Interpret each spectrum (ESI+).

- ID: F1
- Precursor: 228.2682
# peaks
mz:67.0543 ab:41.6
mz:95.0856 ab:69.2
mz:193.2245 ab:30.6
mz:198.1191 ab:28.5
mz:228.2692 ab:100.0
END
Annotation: Composition C15H34N+; not identified further. The spectrum may be mixed. It comes off at 3.4 min. Energy setting: 50.

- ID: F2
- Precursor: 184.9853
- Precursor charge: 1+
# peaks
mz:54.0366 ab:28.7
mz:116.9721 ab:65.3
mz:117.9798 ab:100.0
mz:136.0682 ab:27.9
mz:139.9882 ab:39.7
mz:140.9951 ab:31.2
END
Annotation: Reads as inorganic or metal-containing ion. It comes off at 3.4 min. Energy setting: 50.

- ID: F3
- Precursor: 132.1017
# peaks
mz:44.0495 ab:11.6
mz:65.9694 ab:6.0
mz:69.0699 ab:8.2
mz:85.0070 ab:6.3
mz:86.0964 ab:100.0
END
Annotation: Ion C6H14NO2+, likely [M+H]+ of C6H13NO2; structure open. Class: Carboxylic acids and derivatives. It comes off at 3.4 min. Energy setting: 50.
Structure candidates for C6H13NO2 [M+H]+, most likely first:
0.28 Leucine, CC(C)CC(N)C(=O)O
0.72 none of these
Peaks:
44.0495 C2H6N+
69.0699 C5H9+
86.0964 C5H12N+

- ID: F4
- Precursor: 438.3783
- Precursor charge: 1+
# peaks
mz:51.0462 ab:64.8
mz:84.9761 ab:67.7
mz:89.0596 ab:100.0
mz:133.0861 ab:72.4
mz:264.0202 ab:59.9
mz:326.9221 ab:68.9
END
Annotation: Tentative composition C23H52NO6+. This scan alone may not settle the call. Some main peaks are unassigned, so the spectrum may be mixed. It comes off at 3.4 min. Energy setting: 50.

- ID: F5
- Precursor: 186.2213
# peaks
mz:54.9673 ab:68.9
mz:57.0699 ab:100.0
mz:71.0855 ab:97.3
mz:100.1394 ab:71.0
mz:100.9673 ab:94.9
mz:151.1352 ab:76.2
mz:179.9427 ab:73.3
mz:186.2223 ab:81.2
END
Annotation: Composition C12H28N+; not identified further. Some main peaks are unassigned, so the spectrum may be mixed. The spectrum may be mixed. It comes off at 3.4 min. Energy setting: 50.

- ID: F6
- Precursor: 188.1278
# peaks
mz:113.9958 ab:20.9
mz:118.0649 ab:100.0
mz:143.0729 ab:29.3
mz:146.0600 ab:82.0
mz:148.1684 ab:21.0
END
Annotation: Tentative composition C9H18NO3+. This scan alone may not settle the call. Some main peaks are unassigned, so the spectrum may be mixed. The spectrum may be mixed. It comes off at 3.4 min. Energy setting: 50.

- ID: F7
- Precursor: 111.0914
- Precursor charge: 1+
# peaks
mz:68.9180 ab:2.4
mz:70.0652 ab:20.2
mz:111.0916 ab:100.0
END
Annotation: Composition C6H11N2+; not identified further. This scan alone may not settle the call. It comes off at 3.4 min. Energy setting: 50.
Peaks:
70.0652 C4H8N+
111.0916 precursor

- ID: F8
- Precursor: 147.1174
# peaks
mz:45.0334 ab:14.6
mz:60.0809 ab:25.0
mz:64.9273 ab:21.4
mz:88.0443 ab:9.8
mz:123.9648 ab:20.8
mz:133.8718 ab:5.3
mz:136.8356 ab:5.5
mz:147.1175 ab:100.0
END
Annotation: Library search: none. No formula scored well. Mass differences fit C3H9N to 88.0443. It comes off at 3.5 min. Energy setting: 50.

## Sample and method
Organism: Homo sapiens (uninfected)
Instrument: Thermo Orbitrap Exploris 240
Sample metadata: health: uninfected; material: red blood cells; time: 12 h; treatment: vehicle (DMSO); chromatography: HILIC; Atlantis Premier BEH Z-HILIC (100 x 2.1mm, 1.7um)
Project: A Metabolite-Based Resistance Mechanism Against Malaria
